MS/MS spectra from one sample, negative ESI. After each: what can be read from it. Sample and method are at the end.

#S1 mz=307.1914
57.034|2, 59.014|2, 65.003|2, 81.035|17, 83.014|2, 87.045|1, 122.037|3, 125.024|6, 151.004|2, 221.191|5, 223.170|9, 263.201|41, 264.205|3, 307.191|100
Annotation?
Tentatively Dodecanoylphloroglucinol, CCCCCCCCCCCC(=O)c1c(O)cc(O)cc1O or a related isomer (C18H28O4, [M-H]-). Class: Organooxygen compounds. Estimated probability 0.52. CE 27.5.
Peak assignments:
307.191 C18H27O4- precursor
263.201 C17H27O2- (loss of CO2)
223.170 C14H23O2- (loss of C4H4O2)
221.191 C15H25O- (loss of C3H2O3)
125.024 C6H5O3-
83.014 C4H3O2-
81.035 C5H5O-
57.034 C3H5O-
Candidates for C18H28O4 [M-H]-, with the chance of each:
Dodecanoylphloroglucinol, CCCCCCCCCCCC(=O)c1c(O)cc(O)cc1O, p=0.36
3-acetyl-4-hydroxy-6-undecylpyran-2-one, CCCCCCCCCCCc1cc(O)c(C(C)=O)c(=O)o1, p=0.04
other, p=0.60

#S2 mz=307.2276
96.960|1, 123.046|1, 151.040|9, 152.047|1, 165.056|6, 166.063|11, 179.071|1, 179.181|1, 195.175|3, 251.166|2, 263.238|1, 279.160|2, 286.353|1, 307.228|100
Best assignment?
Best ion formula, uncertain: C19H31O3-. Estimated probability 0.88. CE 27.5.
Peak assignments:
307.228 C19H31O3- precursor
263.238 C18H31O- (loss of CO2)
251.166 C15H23O3- (loss of C4H8)
195.175 C13H23O-
179.181 C13H23-
179.071 C10H11O3-
166.063 C9H10O3-•
165.056 C9H9O3-
152.047 C8H8O3-•
151.040 C8H7O3-
123.046 C7H7O2-

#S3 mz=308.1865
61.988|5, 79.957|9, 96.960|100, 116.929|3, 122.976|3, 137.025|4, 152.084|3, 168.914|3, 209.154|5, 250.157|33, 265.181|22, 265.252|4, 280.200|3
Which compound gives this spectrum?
Best ion formula, uncertain: C17H26NO4-. Much of the strong signal is not assigned to this ion. CE 27.5.

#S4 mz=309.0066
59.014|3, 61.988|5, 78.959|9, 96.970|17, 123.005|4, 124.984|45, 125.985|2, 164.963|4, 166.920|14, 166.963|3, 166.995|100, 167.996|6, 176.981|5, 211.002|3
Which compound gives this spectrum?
Reads as inorganic or metal-containing ion. Estimated probability 0.80. CE 27.5.

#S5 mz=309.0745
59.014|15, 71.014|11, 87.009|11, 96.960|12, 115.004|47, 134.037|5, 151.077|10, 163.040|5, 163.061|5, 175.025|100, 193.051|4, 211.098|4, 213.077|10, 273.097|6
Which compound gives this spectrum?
Best ion formula, uncertain: C12H18ClO7-. Estimated probability 0.51. CE 27.5.
Peak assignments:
273.097 C12H17O7- (loss of HCl)
213.077 C10H13O5- (loss of C2H5ClO2)
211.098 C11H15O4- (loss of CH3ClO3)
193.051 C10H9O4-
175.025 C6H7O6-
163.061 C6H11O5-
163.040 C9H7O3-
151.077 C9H11O2-
115.004 C4H3O4-
87.009 C3H3O3-
71.014 C3H3O2-
59.014 C2H3O2-

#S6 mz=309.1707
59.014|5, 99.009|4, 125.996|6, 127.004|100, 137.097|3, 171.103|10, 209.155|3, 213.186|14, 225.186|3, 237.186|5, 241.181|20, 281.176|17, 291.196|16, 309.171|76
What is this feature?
Best ion formula, uncertain: C17H25O5-. Estimated probability 0.81. CE 27.5.
Peak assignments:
309.171 C17H25O5- precursor
281.176 C16H25O4- (loss of CO)
237.186 C15H25O2- (loss of C2O3)
171.103 C9H15O3-
127.004 C5H3O4-
99.009 C4H3O3-
59.014 C2H3O2-

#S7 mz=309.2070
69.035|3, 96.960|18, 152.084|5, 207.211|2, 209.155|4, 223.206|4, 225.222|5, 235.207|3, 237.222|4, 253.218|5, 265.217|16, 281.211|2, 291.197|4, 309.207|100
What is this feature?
Composition C18H29O4-; not identified further. Estimated probability 1.00. CE 27.5.
Peak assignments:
309.207 C18H29O4- precursor
291.197 C18H27O3- (loss of H2O)
281.211 C17H29O3- (loss of CO)
265.217 C17H29O2- (loss of CO2)
253.218 C16H29O2- (loss of C2O2)
237.222 C16H29O- (loss of C2O3)
235.207 C16H27O- (loss of C2H2O3)
225.222 C15H29O- (loss of C3O3)
223.206 C15H27O- (loss of C3H2O3)
209.155 C13H21O2-
207.211 C15H27-
152.084 C9H12O2-•
69.035 C4H5O-

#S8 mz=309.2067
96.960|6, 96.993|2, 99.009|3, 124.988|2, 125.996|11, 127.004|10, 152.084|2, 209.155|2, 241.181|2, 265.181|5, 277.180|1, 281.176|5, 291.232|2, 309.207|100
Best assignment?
Best ion formula, uncertain: C18H29O4-. Estimated probability 0.86. CE 27.5.
Peak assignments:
309.207 C18H29O4- precursor
281.176 C16H25O4- (loss of C2H4)
277.180 C17H25O3- (loss of CH4O)
265.181 C16H25O3- (loss of C2H4O)
241.181 C14H25O3- (loss of C4H4O)
209.155 C13H21O2-
152.084 C9H12O2-•
127.004 C5H3O4-
99.009 C4H3O3-
96.993 C4HO3-

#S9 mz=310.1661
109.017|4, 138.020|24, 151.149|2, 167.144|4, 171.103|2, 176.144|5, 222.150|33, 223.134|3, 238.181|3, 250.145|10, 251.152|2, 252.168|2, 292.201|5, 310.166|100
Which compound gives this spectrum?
Best ion formula, uncertain: C16H24NO5-. Estimated probability 0.84. CE 27.5.
Peak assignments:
310.166 C16H24NO5- precursor
250.145 C14H20NO3- (loss of C2H4O2)
238.181 C14H24NO2- (loss of C2O3)
223.134 C13H19O3- (loss of C3H5NO2)
222.150 C13H20NO2- (loss of C3H4O3)
176.144 C12H18N-
171.103 C9H15O3-
167.144 C11H19O-
151.149 C11H19-
138.020 C6H4NO3-
109.017 C5H3NO2-•

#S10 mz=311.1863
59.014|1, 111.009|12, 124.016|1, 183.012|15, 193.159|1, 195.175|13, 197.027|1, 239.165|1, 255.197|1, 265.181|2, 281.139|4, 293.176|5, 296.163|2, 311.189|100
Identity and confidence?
Losses from the precursor: H2O to 293.176, CH2O2 to 265.181. Fragments with one fitting formula: 111.009 C5H3O3-, 59.014 C2H3O2-. CE 27.5.

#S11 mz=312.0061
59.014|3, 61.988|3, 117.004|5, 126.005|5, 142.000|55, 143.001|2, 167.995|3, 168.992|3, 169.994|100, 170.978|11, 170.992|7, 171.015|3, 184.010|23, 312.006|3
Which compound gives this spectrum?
Ranked ion formulas (unconfirmed): C7H11N3O7PS- (score 0.15, explains 68%). CE 27.5.

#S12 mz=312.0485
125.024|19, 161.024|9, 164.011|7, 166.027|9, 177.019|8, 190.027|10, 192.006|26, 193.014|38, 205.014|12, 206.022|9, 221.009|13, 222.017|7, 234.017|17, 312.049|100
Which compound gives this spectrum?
Ranked ion formulas (unconfirmed): C9H15NO9P- (score 0.36, explains 100%). Fragments with one fitting formula: 125.024 C6H5O3-. CE 27.5.

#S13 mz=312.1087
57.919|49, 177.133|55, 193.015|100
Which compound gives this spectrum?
Best ion formula, uncertain: C14H18NO7-. CE 27.5.

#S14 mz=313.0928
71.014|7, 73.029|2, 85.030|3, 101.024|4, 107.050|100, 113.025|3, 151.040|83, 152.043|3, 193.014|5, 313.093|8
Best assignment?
Tentatively O=C(O)Cc1ccc(OC2OC(CO)C(O)C(O)C2O)cc1 or a related isomer (C14H18O8, [M-H]-). Class: Organooxygen compounds. Estimated probability 0.51. CE 27.5.
Peak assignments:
313.093 C14H17O8- precursor
193.014 C9H5O5-
151.040 C8H7O3-
107.050 C7H7O-
101.024 C4H5O3-
71.014 C3H3O2-
Candidates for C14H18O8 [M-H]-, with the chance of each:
O=C(O)Cc1ccc(OC2OC(CO)C(O)C(O)C2O)cc1, p=0.26
other, p=0.74

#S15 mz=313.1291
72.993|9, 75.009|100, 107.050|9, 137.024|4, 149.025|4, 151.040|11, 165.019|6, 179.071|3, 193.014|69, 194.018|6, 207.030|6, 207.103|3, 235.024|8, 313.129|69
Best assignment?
Ion C15H21O7-, likely [M-H]- of C15H22O7; structure open. Estimated probability 0.79. CE 27.5.
Peak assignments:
313.129 C15H21O7- precursor
165.019 C8H5O4-
151.040 C8H7O3-
137.024 C7H5O3-
107.050 C7H7O-
75.009 C2H3O3-
72.993 C2HO3-

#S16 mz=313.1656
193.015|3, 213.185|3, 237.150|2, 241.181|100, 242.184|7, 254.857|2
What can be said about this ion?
Best ion formula, uncertain: C16H25O6-. Estimated probability 0.81. CE 27.5.
Peak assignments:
241.181 C14H25O3- (loss of C2O3)
Candidates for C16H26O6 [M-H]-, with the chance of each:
3,5-di(butan-2-yl)-4-methyl-2,6-dioxoheptanedioic acid, CCC(C)C(C(=O)C(=O)O)C(C)C(C(=O)C(=O)O)C(C)CC, p=0.06
Spiculisporic acid G, CCCCCCCCCC(C(=O)O)C1(C(=O)O)CCC(=O)O1, p=0.05
other, p=0.89

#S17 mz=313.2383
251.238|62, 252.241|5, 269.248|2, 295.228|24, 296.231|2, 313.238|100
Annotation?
A weak lead: FA 18:1;O2, C18H34O4, [M-H]-. Estimated probability 0.52. CE 27.5.
Peak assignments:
313.238 C18H33O4- precursor
295.228 C18H31O3- (loss of H2O)
251.238 C17H31O- (loss of CH2O3)

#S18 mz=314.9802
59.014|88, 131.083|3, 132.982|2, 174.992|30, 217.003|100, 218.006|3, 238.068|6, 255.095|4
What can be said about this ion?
Losses from the precursor: H3PO4 to 217.003. Fragments with one fitting formula: 59.014 C2H3O2-. CE 27.5.

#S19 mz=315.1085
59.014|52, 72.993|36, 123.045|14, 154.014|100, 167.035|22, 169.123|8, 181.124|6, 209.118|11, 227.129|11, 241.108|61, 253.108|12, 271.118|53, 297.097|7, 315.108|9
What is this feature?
Ion C14H19O8-, likely [M-H]- of C14H20O8; structure open. Estimated probability 0.84. CE 27.5.
Peak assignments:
315.108 C14H19O8- precursor
271.118 C13H19O6- (loss of CO2)
253.108 C13H17O5- (loss of CH2O3)
241.108 C12H17O5- (loss of C2H2O3)
227.129 C12H19O4- (loss of C2O4)
209.118 C12H17O3-
181.124 C11H17O2-
169.123 C10H17O2-
167.035 C8H7O4-
123.045 C7H7O2-
72.993 C2HO3-
59.014 C2H3O2-
Candidates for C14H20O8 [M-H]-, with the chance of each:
cyclodecane-1,1,2,2-tetracarboxylic acid, O=C(O)C1(C(=O)O)CCCCCCCCC1(C(=O)O)C(=O)O, p=0.15
O=C(O)C(CC1CCCCC1CC(C(=O)O)C(=O)O)C(=O)O, p=0.05
other, p=0.80

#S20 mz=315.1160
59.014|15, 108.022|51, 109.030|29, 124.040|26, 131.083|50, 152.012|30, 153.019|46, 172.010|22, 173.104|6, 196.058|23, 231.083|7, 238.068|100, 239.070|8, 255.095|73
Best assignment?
Losses from the precursor: C2H4O2 to 255.095. Fragments with one fitting formula: 131.083 C5H11N2O2-, 124.040 C6H6NO2-, 109.030 C6H5O2-, 59.014 C2H3O2-. CE 27.5.

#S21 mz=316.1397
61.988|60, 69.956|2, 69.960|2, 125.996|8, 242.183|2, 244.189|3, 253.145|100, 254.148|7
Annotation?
Ranked ion formulas (unconfirmed): C14H22NO7- (score 0.83, explains 70%). CE 27.5.

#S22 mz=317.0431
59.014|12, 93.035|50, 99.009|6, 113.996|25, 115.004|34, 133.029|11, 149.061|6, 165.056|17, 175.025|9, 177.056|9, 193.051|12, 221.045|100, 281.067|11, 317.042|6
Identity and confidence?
Best ion formula, uncertain: C13H14ClO7-. Estimated probability 0.85. CE 27.5.
Peak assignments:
317.042 C13H14ClO7- precursor
281.067 C13H13O7- (loss of HCl)
221.045 C11H9O5- (loss of C2H5ClO2)
193.051 C10H9O4-
177.056 C10H9O3-
175.025 C6H7O6-
165.056 C9H9O3-
149.061 C9H9O2-
133.029 C8H5O2-
115.004 C4H3O4-
113.996 C4H2O4-•
99.009 C4H3O3-
93.035 C6H5O-
59.014 C2H3O2-

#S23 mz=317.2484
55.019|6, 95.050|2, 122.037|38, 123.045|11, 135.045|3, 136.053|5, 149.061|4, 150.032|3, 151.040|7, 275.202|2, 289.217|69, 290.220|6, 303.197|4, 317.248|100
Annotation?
Ion C21H33O2-, likely [M-H]- of C21H34O2; structure open. Estimated probability 0.83. CE 27.5.
Peak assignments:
317.248 C21H33O2- precursor
289.217 C19H29O2- (loss of C2H4)
149.061 C9H9O2-
123.045 C7H7O2-
122.037 C7H6O2-•
55.019 C3H3O-

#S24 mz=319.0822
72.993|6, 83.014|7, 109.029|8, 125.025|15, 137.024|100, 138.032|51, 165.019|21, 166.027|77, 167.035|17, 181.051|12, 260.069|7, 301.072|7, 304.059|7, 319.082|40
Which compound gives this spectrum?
Tentatively COc1cc(C2Oc3cc(O)cc(O)c3CC2O)cc(O)c1O or a related isomer (C16H16O7, [M-H]-). Estimated probability 0.52. CE 27.5.
Peak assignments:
319.082 C16H15O7- precursor
301.072 C16H13O6- (loss of H2O)
181.051 C9H9O4-
167.035 C8H7O4-
166.027 C8H6O4-•
165.019 C8H5O4-
138.032 C7H6O3-•
137.024 C7H5O3-
125.025 C6H5O3-
109.029 C6H5O2-
83.014 C4H3O2-
72.993 C2HO3-
Candidates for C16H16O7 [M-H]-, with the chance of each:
4'-Methyl-epigallocatechin, COc1c(O)cc(C2Oc3cc(O)cc(O)c3CC2O)cc1O, p=0.14
COc1cc(C2Oc3cc(O)cc(O)c3CC2O)cc(O)c1O, p=0.11
COc1cc(CC(O)=Cc2c(O)cc(O)cc2O)cc(O)c1O, p=0.03
other, p=0.72

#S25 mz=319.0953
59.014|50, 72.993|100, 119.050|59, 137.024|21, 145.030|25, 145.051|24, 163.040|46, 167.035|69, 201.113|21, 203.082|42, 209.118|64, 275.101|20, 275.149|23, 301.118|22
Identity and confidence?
Ranked ion formulas (unconfirmed): C13H20O7P- (score 0.88, explains 65%). If right, neutral C13H21O7P, [M-H]-. If C13H20O7P-: main product ions: 209.118 C12H17O3-, 201.113 C10H17O4-, 167.035 C8H7O4-, 163.040 C9H7O3-, 145.051 C6H9O4-, 145.030 C9H5O2-, 137.024 C7H5O3-, 119.050 C8H7O-, 72.993 C2HO3-, 59.014 C2H3O2-. CE 27.5.

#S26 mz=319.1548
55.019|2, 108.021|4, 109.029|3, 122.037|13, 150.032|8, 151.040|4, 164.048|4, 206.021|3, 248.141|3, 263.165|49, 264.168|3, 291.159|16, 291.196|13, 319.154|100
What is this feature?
Ranked ion formulas (unconfirmed): C18H23O5- (score 0.89, explains 80%). If right, neutral C18H24O5, [M-H]-. If C18H23O5-: fragment formulas: 291.159 C17H23O4-, 263.165 C16H23O3-, 151.040 C8H7O3-, 109.029 C6H5O2-, 55.019 C3H3O-. Losses from the precursor: CO to 291.159. CE 27.5.

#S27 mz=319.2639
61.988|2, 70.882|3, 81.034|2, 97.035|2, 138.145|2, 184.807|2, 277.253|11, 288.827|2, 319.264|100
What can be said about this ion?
Composition C21H35O2-; not identified further. CE 27.5.

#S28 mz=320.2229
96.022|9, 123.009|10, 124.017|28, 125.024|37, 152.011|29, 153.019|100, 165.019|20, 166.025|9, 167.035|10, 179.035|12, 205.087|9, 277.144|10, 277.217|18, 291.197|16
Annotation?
Losses from the precursor: HNCO to 277.217. Fragments with one fitting formula: 125.024 C6H5O3-. CE 27.5.

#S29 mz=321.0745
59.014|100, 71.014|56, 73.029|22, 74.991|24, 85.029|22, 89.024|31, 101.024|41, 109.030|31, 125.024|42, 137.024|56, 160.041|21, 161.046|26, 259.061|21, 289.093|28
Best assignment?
Best ion formula, uncertain: C13H18ClO7-. Estimated probability 0.60. CE 27.5.
Peak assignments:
161.046 C6H9O5-
137.024 C7H5O3-
125.024 C6H5O3-
109.030 C6H5O2-
101.024 C4H5O3-
89.024 C3H5O3-
85.029 C4H5O2-
73.029 C3H5O2-
71.014 C3H3O2-
59.014 C2H3O2-

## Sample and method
Species named by the depositors: Ardisia japonica
MS platform: Q Exactive
Project: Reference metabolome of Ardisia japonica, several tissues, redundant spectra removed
